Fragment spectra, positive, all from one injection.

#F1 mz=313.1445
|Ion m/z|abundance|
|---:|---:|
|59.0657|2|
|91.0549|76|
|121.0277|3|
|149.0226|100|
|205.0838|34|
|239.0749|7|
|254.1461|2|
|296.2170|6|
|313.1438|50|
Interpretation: [M+H]+ of C19H20O4; probably Benzyl butyl phthalate, CCCCOC(=O)c1ccccc1C(=O)OCc1ccccc1 or a near isomer. Likely class: Benzene and substituted derivatives. A better scan would help confirm this. Elutes at 187 s.
Peak formulas, by exact mass: 91.0549 C7H7+; 149.0226 C8H5O3+; 313.1438 C19H21O4+ (precursor)
Possible structures for C19H20O4 [M+H]+ (probability): 79% Benzyl butyl phthalate, CCCCOC(=O)c1ccccc1C(=O)OCc1ccccc1; 21% none of these

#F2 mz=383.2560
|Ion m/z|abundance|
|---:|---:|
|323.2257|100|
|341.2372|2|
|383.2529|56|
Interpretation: Best ion formula, uncertain: C20H40KO4+. This ion alone may not settle the call. Much of the strong signal is not assigned to this ion. Elutes at 188 s.

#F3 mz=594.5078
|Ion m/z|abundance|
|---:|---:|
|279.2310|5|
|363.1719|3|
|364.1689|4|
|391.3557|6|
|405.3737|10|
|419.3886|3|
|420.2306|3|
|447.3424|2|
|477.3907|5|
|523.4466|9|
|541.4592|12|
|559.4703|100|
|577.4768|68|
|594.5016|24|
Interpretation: C36H68NO5+; most likely C36H64O5 as [M+NH4]+. No structure assigned. Elutes at 188 s.
Peak formulas, by exact mass: 279.2310 C18H31O2+; 391.3557 C26H47O2+; 405.3737 C27H49O2+; 477.3907 C30H53O4+; 541.4592 C36H61O3+ (loss of 2 H2O + NH3); 559.4703 C36H63O4+ (loss of H2O + NH3)

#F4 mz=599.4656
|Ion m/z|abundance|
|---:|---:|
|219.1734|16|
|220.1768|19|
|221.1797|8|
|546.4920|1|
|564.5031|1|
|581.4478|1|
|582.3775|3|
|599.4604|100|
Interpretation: Best ion formula, uncertain: C36H64NaO5+. This ion alone may not settle the call. Elutes at 188 s.

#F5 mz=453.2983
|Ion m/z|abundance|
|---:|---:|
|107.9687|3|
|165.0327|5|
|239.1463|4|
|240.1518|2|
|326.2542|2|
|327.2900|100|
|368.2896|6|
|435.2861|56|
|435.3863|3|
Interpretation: C22H46O7P+; most likely C22H45O7P as [M+H]+. No structure assigned. Elutes at 190 s.
Peak formulas, by exact mass: 327.2900 C20H39O3+; 435.2861 C22H44O6P+ (loss of H2O)
Possible structures for C22H45O7P [M+H]+ (probability): 15% CCCCCCCCCCCCCCCCC(=O)OCC(O)COP(=O)(OC)OC (in silico); 85% none of these

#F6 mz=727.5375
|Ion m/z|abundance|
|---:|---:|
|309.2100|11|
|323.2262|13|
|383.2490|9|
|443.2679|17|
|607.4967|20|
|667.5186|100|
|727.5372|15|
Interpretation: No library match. Tentative formulas, best first: C40H76N2O7P+ (score 0.23, explains 100%). Mass differences fit C2H4O2 to 667.5186. Elutes at 191 s.

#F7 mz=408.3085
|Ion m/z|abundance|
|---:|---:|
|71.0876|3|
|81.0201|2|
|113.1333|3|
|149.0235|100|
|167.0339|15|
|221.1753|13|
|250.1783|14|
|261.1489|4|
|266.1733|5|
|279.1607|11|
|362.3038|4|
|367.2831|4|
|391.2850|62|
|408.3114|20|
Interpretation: C24H42NO4+; most likely C24H38O4 as [M+NH4]+. No structure assigned. Likely class: Benzene and substituted derivatives. Elutes at 193 s.
Peak formulas, by exact mass: 149.0235 C8H5O3+; 167.0339 C8H7O4+; 221.1753 C11H25O4+; 266.1733 C15H24NO3+; 279.1607 C16H23O4+; 362.3038 C23H40NO2+ (loss of CH2O2); 367.2831 C22H39O4+ (loss of C2H3N); 391.2850 C24H39O4+ (loss of NH3); 408.3114 C24H42NO4+ (precursor)
Possible structures for C24H38O4 [M+NH4]+ (probability): 30% Bis(2-ethylhexyl) terephthalate, CCCCC(CC)COC(=O)c1ccc(C(=O)OCC(CC)CCCC)cc1; 9% bis(2-ethylhexyl) benzene-1,3-dicarboxylate, CCCCC(CC)COC(=O)c1cccc(C(=O)OCC(CC)CCCC)c1; 6% dioctyl benzene-1,4-dicarboxylate, CCCCCCCCOC(=O)c1ccc(C(=O)OCCCCCCCC)cc1; 4% bis(6-methylheptyl) benzene-1,3-dicarboxylate, CC(C)CCCCCOC(=O)c1cccc(C(=O)OCCCCCC(C)C)c1; 4% dioctyl benzene-1,3-dicarboxylate, CCCCCCCCOC(=O)c1cccc(C(=O)OCCCCCCCC)c1; 47% none of these

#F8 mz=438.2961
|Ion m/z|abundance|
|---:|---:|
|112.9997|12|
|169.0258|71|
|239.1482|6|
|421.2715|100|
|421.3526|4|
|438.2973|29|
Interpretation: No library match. Tentative formulas, best first: C21H45NO6P+ (score 0.83, explains 89%). Assuming C21H45NO6P+: assigned ions: 421.2715 C21H42O6P+, 169.0258 C4H10O5P+, 112.9997 CH6O4P+. Mass differences fit NH3 to 421.2715. Elutes at 195 s.

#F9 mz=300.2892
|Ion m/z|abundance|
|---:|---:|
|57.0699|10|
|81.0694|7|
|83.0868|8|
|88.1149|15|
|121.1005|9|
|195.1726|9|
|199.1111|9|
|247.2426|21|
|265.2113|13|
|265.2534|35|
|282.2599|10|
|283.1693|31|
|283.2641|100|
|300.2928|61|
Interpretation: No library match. No confident formula. Mass differences fit NH3 to 283.2641, H2O + NH3 to 265.2534. Fragments with one fitting formula: 81.0694 C6H9+, 57.0699 C4H9+. Elutes at 200 s.

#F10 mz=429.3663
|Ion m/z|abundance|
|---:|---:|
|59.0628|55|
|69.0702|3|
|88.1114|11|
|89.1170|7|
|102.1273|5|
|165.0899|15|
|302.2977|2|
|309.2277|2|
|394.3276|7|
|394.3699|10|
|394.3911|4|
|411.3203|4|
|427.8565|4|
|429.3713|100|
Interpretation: Best ion formula, uncertain: C24H49N2O4+. This ion alone may not settle the call. Elutes at 200 s.

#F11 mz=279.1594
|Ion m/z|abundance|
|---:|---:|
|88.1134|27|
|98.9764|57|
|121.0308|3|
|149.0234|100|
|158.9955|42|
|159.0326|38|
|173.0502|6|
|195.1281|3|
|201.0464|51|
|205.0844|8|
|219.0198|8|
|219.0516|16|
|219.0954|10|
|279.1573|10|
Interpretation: Best ion formula, uncertain: C16H23O4+. Possibly formed in the source. Elutes at 202 s.

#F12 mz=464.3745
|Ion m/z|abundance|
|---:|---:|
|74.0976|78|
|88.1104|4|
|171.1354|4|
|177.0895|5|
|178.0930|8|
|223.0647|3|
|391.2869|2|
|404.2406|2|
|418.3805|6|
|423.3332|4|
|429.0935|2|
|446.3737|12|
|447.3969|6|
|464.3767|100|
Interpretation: Best ion formula, uncertain: C28H50NO4+. A better scan would help confirm this. Elutes at 203 s.
Peak formulas, by exact mass: 74.0976 C4H12N+; 464.3767 C28H50NO4+ (precursor)

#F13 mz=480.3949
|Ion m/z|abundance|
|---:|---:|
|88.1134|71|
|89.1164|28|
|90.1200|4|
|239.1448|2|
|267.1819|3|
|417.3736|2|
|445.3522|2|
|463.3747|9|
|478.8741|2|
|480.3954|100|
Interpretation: Best ion formula, uncertain: C29H52NO4+. What was isolated is the M+2 isotope of that ion. Elutes at 204 s.

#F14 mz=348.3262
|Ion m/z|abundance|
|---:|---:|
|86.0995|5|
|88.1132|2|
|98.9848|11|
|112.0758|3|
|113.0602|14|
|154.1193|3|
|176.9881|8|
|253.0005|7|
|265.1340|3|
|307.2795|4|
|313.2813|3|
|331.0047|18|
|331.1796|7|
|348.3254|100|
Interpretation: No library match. No confident formula. Fragments with one fitting formula: 113.0602 C6H9O2+, 88.1132 C5H14N+. Elutes at 205 s.

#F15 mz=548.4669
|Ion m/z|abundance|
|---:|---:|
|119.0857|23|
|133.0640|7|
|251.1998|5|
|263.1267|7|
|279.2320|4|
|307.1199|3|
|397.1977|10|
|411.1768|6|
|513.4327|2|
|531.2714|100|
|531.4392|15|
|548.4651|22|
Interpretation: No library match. No confident formula. Mass differences fit NH3 to 531.4392. Fragments with one fitting formula: 119.0857 C9H11+. Elutes at 206 s.

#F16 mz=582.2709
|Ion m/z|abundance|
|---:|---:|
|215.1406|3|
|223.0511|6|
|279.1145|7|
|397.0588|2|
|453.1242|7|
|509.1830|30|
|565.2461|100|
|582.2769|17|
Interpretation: Best ion formula, uncertain: C29H46NO7P2+. Elutes at 206 s.
Peak formulas, by exact mass: 279.1145 C15H20O3P+; 453.1242 C21H27O7P2+; 509.1830 C25H35O7P2+ (loss of C4H11N); 565.2461 C29H43O7P2+ (loss of NH3); 582.2769 C29H46NO7P2+ (precursor)

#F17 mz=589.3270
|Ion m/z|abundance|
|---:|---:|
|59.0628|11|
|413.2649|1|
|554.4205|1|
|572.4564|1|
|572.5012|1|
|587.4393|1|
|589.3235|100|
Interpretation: Best ion formula, uncertain: C35H45N2O6+. This ion alone may not settle the call. Elutes at 211 s.

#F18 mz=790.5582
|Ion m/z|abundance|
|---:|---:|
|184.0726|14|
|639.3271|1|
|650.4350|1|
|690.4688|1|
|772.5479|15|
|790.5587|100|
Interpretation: Best ion formula, uncertain: C42H81NO10P+. Likely class: Glycerophospholipids. Elutes at 212 s.
Peak formulas, by exact mass: 184.0726 C5H15NO4P+; 650.4350 C33H65NO9P+; 690.4688 C36H69NO9P+; 772.5479 C42H79NO9P+ (loss of H2O); 790.5587 C42H81NO10P+ (precursor)

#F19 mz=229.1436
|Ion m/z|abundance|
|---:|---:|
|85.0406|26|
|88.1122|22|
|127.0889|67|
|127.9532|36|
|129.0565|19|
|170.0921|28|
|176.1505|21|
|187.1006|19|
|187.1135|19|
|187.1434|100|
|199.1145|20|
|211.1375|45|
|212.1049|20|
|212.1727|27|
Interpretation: Best ion formula, uncertain: C12H21O4+. The call may need more than this one scan. Elutes at 216 s.

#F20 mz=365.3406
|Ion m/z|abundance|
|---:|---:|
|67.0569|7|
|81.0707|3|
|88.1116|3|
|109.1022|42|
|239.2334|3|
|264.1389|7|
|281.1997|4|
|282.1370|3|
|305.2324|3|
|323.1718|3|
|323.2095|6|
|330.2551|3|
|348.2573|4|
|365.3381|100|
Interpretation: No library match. Tentative formulas, best first: C24H45O2+ (score 0.46, explains 28%). Fragments with one fitting formula: 109.1022 C8H13+, 88.1116 C5H14N+, 81.0707 C6H9+. Elutes at 217 s.

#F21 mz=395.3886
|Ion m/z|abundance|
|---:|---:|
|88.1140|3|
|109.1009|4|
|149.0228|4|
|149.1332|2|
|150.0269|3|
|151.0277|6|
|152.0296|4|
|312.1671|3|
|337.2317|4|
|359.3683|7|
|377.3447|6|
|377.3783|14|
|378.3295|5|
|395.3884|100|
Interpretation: Best ion formula, uncertain: C26H51O2+. Elutes at 223 s.

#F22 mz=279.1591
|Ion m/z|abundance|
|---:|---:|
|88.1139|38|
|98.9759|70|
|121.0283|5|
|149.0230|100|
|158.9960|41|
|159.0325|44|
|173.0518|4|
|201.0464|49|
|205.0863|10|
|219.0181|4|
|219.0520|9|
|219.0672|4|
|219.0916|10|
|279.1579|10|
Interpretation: Reads as calcium adduct ion (CaC10H27N2O4+). Elutes at 223 s.

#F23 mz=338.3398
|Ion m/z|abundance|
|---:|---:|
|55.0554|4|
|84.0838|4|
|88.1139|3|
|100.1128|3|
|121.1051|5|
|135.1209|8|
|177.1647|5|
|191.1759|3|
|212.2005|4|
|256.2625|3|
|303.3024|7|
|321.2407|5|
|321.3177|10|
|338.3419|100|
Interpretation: Composition C22H44NO+; not identified further. Elutes at 223 s.

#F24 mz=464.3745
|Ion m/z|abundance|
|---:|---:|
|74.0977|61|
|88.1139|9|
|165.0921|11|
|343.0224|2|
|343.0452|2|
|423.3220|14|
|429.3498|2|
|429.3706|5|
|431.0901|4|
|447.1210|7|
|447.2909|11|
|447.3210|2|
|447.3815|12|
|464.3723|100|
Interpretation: Best ion formula, uncertain: C28H50NO4+. A better scan would help confirm this. Elutes at 224 s.

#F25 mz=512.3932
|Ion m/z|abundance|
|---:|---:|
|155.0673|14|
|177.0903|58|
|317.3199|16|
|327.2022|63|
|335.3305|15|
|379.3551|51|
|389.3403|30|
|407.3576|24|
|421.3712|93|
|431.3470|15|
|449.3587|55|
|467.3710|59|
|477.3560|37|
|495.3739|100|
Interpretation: Best ion formula, uncertain: C29H54NO6+. Elutes at 224 s.

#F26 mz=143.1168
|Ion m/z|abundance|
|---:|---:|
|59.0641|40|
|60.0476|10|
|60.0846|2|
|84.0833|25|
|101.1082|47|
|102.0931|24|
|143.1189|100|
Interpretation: Best ion formula, uncertain: C7H15N2O+. The call may need more than this one scan. Elutes at 228 s.

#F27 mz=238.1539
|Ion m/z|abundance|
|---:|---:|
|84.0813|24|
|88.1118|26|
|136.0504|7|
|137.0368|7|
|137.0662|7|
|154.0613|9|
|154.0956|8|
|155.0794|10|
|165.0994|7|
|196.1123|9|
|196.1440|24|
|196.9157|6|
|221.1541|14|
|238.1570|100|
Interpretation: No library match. Tentative formulas, best first: C12H20N3O2+ (score 0.23, explains 35%). Mass differences fit C2H2O to 196.1440. Fragments with one fitting formula: 88.1118 C5H14N+, 84.0813 C5H10N+. Possible markers: 84.0813 (lysine or pipecolate immonium). Elutes at 231 s.

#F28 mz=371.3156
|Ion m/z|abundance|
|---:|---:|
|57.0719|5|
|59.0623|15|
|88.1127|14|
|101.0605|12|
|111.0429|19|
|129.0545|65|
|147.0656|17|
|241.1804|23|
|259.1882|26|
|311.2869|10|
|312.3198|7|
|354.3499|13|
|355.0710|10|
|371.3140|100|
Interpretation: C22H43O4+; most likely C22H42O4 as [M+H]+. No structure assigned. Likely class: Fatty Acyls. A better scan would help confirm this. Elutes at 231 s.
Peak formulas, by exact mass: 101.0605 C5H9O2+; 129.0545 C6H9O3+; 147.0656 C6H11O4+; 241.1804 C14H25O3+; 371.3140 C22H43O4+ (precursor)
Possible structures for C22H42O4 [M+H]+ (probability): 30% Dioctyl adipate, CCCCCCCCOC(=O)CCCCC(=O)OCCCCCCCC; 19% Di(2-ethylhexyl) adipate, CCCCC(CC)COC(=O)CCCCC(=O)OCC(CC)CCCC; 51% none of these

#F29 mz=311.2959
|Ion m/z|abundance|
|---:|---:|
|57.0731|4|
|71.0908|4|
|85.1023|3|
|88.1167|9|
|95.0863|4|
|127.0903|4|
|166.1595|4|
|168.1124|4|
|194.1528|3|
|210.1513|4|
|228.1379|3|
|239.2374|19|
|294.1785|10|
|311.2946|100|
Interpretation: Composition C20H39O2+; not identified further. A better scan would help confirm this. Elutes at 233 s.

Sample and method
Source: Homo sapiens
Study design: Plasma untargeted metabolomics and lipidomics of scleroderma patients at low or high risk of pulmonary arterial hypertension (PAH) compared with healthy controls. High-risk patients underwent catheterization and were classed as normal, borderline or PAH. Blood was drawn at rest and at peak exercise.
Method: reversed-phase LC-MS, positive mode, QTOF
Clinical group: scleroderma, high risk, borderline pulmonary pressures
Material: plasma
Treatment: rest
Project: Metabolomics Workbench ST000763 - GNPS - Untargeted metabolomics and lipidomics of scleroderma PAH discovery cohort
